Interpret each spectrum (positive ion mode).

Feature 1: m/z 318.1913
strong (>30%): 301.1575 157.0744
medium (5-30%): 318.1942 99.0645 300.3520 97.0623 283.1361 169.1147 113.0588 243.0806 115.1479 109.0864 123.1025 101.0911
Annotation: The ion is C15H28NO6+. A better scan would help confirm this. Some main peaks are unassigned, so the spectrum may be mixed. Eluted at 12.8 min.

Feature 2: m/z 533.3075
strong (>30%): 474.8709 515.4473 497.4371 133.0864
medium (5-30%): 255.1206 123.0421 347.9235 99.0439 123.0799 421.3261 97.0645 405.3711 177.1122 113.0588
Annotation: Tentative composition C28H46NaO8+. A better scan would help confirm this. Eluted at 13.1 min.

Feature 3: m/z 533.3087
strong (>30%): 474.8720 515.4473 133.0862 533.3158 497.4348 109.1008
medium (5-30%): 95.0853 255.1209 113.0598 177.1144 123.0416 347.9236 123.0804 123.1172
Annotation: Tentative composition C30H45O8+. A better scan would help confirm this. Eluted at 12.9 min.

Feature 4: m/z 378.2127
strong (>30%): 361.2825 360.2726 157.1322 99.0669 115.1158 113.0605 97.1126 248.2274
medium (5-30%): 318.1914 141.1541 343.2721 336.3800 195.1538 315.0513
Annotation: Tentative composition C17H32NO8+. A better scan would help confirm this. Eluted at 13.3 min.

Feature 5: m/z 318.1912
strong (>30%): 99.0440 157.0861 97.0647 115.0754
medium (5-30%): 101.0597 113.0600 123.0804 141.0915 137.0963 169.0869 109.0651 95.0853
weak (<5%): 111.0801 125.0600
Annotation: C15H28NO6+; most likely C15H24O6 as [M+NH4]+. No structure assigned. (p = 0.88). Eluted at 13.2 min.
Possible structures for C15H24O6 [M+NH4]+ (probability): CC=COC1C(C2COC(C)(C)O2)OC2OC(C)(C)OC21 11%; something else 89%
Assigned peaks: m/z 95.0853 C7H11+; m/z 97.0647 C6H9O+; m/z 99.0440 C5H7O2+; m/z 101.0597 C5H9O2+; m/z 109.0651 C7H9O+; m/z 111.0801 C7H11O+; m/z 113.0600 C6H9O2+; m/z 115.0754 C6H11O2+; m/z 123.0804 C8H11O+; m/z 125.0600 C7H9O2+; m/z 137.0963 C9H13O+; m/z 141.0915 C8H13O2+; m/z 157.0861 C8H13O3+; m/z 169.0869 C9H13O3+

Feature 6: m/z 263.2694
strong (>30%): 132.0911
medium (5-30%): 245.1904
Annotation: Tentative composition C14H35N2O2+. A better scan would help confirm this. Some main peaks are unassigned, so the spectrum may be mixed. Eluted at 13.1 min.

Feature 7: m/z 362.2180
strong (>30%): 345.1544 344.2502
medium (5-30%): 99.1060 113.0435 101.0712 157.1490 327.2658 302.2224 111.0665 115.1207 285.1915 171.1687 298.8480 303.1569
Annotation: Tentative composition C17H32NO7+. A better scan would help confirm this. Eluted at 12.7 min.

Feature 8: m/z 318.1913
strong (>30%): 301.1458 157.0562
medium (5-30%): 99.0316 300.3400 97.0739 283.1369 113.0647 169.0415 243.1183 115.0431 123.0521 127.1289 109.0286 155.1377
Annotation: The ion is C15H28NO6+. A better scan would help confirm this. Some main peaks are unassigned, so the spectrum may be mixed. Eluted at 13.3 min.

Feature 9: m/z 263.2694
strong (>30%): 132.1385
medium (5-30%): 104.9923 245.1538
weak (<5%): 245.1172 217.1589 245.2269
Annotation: Tentative composition C14H35N2O2+. (p = 0.74). Eluted at 13.1 min.
Assigned peaks: m/z 132.1385 C7H18NO+

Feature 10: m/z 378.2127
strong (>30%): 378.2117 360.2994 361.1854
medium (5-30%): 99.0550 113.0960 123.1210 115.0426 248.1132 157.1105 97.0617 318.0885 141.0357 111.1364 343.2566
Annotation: Losses from the precursor: NH3 to 361.1854. Small ions: 113.0960 C7H13O+, 99.0550 C4H7N2O+. Eluted at 12.8 min.

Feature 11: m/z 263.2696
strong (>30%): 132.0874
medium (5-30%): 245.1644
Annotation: Tentative composition C14H35N2O2+. A better scan would help confirm this. Some main peaks are unassigned, so the spectrum may be mixed. Eluted at 12.9 min.

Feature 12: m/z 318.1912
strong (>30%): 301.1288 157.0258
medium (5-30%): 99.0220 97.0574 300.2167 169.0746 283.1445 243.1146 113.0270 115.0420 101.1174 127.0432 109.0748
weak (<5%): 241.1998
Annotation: The ion is C15H28NO6+. A better scan would help confirm this. Some main peaks are unassigned, so the spectrum may be mixed. Eluted at 13.0 min.

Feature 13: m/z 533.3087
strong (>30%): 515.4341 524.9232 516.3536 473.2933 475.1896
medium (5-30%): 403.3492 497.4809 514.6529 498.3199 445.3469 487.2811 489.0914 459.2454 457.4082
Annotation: Tentative composition C28H46NaO8+. A better scan would help confirm this. Eluted at 13.0 min.

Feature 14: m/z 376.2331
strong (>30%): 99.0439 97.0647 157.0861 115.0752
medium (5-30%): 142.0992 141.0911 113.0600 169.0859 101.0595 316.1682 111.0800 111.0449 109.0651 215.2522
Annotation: Tentative composition C18H34NO7+. This spectrum alone may not be enough to confirm it. (p = 0.64). Eluted at 12.9 min.
Assigned peaks: m/z 97.0647 C6H9O+; m/z 99.0439 C5H7O2+; m/z 101.0595 C5H9O2+; m/z 109.0651 C7H9O+; m/z 111.0449 C6H7O2+; m/z 111.0800 C7H11O+; m/z 113.0600 C6H9O2+; m/z 115.0752 C6H11O2+; m/z 141.0911 C8H13O2+; m/z 157.0861 C8H13O3+; m/z 169.0859 C9H13O3+

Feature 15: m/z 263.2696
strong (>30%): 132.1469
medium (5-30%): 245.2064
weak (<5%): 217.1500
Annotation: Tentative composition C14H35N2O2+. A better scan would help confirm this. Some main peaks are unassigned, so the spectrum may be mixed. Eluted at 13.2 min.

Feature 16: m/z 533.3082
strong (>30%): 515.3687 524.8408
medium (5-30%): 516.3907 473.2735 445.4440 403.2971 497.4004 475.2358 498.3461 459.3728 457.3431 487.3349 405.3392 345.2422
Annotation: Tentative composition C28H46NaO8+. A better scan would help confirm this. Eluted at 13.2 min.

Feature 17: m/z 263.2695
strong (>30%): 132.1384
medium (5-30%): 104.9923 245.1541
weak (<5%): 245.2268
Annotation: Tentative composition C14H35N2O2+. (p = 0.74). Eluted at 12.6 min.
Assigned peaks: m/z 132.1384 C7H18NO+

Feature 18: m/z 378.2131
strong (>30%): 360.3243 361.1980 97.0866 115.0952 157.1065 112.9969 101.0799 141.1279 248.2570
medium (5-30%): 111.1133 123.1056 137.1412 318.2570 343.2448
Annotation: Tentative composition C17H32NO8+. A better scan would help confirm this. Eluted at 12.7 min.

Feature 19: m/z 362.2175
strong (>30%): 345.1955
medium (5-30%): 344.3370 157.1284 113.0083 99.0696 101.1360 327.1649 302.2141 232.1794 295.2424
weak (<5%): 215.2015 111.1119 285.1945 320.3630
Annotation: The ion is C17H32NO7+. A better scan would help confirm this. Eluted at 13.0 min.

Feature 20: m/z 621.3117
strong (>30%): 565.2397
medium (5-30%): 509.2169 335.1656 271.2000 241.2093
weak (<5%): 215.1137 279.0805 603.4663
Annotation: The ion is C33H51O7P2+. A better scan would help confirm this. Eluted at 12.7 min.

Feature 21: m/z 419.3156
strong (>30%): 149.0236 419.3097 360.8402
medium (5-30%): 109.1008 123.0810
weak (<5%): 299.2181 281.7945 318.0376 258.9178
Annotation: C26H43O4+; most likely C26H42O4 as [M+H]+. No structure assigned. (p = 0.86). Eluted at 13.3 min.
Possible structures for C26H42O4 [M+H]+ (probability): Diisononyl phthalate, CC(C)CCCCCCOC(=O)c1ccccc1C(=O)OCCCCCCC(C)C 30%; Octyl decyl phthalate, CCCCCCCCCCOC(=O)c1ccccc1C(=O)OCCCCCCCC 4%; something else 66%
Assigned peaks: m/z 109.1008 C8H13+; m/z 123.0810 C8H11O+; m/z 149.0236 C8H5O3+

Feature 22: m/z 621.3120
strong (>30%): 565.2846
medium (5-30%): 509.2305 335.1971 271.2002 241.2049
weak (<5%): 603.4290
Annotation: C33H51O7P2+; most likely C33H50O7P2 as [M+H]+. No structure assigned. Likely class: Benzene and substituted derivatives. A better scan would help confirm this. (p = 0.89). Eluted at 13.2 min.
Possible structures for C33H50O7P2 [M+H]+ (probability): CC(C)(C)c1ccc(OP2OCC3(CO2)COP(=O)(Oc2ccc(C(C)(C)C)cc2C(C)(C)C)OC3)c(C(C)(C)C)c1 29%; CC(C)(C)c1ccc(OP2(=O)OCC3(CO2)COP(=O)(c2ccc(C(C)(C)C)cc2C(C)(C)C)OC3)c(C(C)(C)C)c1 (in silico) 3%; something else 68%
Assigned peaks: m/z 565.2846 C30H47O6P2+ (loss of C3H4O)

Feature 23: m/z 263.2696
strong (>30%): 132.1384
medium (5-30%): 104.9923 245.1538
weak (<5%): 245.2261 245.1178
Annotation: Tentative composition C14H35N2O2+. (p = 0.74). Eluted at 12.9 min.
Assigned peaks: m/z 132.1384 C7H18NO+

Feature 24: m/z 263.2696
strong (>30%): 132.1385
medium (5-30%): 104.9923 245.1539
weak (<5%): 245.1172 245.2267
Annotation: Tentative composition C14H35N2O2+. (p = 0.74). Eluted at 13.2 min.
Assigned peaks: m/z 132.1385 C7H18NO+

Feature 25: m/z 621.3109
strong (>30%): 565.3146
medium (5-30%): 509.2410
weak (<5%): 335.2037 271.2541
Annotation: The ion is C33H51O7P2+. A better scan would help confirm this. Eluted at 13.1 min.

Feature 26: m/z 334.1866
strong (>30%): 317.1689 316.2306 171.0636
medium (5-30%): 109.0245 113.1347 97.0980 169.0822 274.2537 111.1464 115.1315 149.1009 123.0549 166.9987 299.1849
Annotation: Tentative composition C15H28NO7+. A better scan would help confirm this. Eluted at 12.5 min.

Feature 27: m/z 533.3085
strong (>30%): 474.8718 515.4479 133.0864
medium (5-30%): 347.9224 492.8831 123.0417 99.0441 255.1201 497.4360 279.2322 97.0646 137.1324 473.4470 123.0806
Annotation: Tentative composition C28H46NaO8+. Eluted at 12.6 min.

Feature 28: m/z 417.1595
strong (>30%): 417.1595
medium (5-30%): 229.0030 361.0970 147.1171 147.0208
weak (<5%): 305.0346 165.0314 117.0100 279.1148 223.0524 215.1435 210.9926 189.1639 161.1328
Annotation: C19H31O6P2+; most likely C19H30O6P2 as [M+H]+. No structure assigned. (p = 0.81). Eluted at 12.8 min.
Possible structures for C19H30O6P2 [M+H]+ (probability): CC(C)(C)c1ccc(OP2OCC3(COP(O)OC3)CO2)c(C(C)(C)C)c1 51%; something else 49%
Assigned peaks: m/z 147.0208 C5H8O3P+; m/z 147.1171 C11H15+; m/z 161.1328 C12H17+; m/z 189.1639 C14H21+; m/z 210.9926 C5H9O5P2+; m/z 215.1435 C15H19O+; m/z 223.0524 C11H12O3P+; m/z 229.0030 C5H11O6P2+; m/z 279.1148 C15H20O3P+; m/z 305.0346 C11H15O6P2+; m/z 361.0970 C15H23O6P2+ (loss of C4H8); m/z 417.1595 C19H31O6P2+ precursor

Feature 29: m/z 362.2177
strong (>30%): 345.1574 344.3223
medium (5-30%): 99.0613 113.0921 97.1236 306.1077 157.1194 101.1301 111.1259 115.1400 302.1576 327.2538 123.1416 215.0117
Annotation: The ion is C17H32NO7+. A better scan would help confirm this. Eluted at 12.9 min.

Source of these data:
Species: Homo sapiens
Acquired on: LTQ Velos ETD
Material: blood plasma
Clinical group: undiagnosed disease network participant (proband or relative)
Method: LC-MS/MS lipidomics positive mode
Title: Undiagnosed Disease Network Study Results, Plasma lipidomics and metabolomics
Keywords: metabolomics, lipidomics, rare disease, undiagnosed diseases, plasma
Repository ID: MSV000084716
